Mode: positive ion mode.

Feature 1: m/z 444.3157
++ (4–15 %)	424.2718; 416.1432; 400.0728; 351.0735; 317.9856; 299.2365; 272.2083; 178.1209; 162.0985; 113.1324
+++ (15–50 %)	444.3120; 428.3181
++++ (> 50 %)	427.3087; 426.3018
Fragments with one fitting formula: 113.1324 C8H17+. Candidate ion formulas, none certain: C24H46NO4S+ (46% of fragment height). tR 3.9 min.

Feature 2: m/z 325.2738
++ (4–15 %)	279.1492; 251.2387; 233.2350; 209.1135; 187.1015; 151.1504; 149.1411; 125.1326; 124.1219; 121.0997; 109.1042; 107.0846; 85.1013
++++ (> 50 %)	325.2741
Best ion formula, uncertain: C20H37O3+. tR 5.6 min.

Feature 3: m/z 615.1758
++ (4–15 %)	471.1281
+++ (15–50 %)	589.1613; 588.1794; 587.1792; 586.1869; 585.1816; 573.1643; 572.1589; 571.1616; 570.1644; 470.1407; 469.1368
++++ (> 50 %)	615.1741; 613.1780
Mass differences fit CO to 587.1792, C2H2O to 573.1643. tR 6.1 min.

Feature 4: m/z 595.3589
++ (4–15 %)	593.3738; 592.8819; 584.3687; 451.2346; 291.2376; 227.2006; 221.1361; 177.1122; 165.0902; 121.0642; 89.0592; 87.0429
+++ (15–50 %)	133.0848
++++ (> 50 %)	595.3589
Fragments with one fitting formula: 89.0592 C4H9O2+, 87.0429 C4H7O2+. Often a marker: 89.0592 (polyethylene glycol unit); isomers are possible. tR 6.2 min.

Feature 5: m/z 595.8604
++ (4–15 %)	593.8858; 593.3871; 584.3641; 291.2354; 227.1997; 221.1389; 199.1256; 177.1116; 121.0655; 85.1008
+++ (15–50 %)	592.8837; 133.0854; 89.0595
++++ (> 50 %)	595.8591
Fragments with one fitting formula: 121.0655 C8H9O+, 89.0595 C4H9O2+, 85.1008 C6H13+. Often a marker: 89.0595 (polyethylene glycol unit); isomers are possible. tR 6.3 min.

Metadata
Sample origin: Homo sapiens
Mass spectrometer: maXis impact HD
Method: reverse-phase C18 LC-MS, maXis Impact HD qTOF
Material: stool (fecal swab)
Extract: 90% ethanol-water
Project: American Gut Phase 1 - Metabolomics
MassIVE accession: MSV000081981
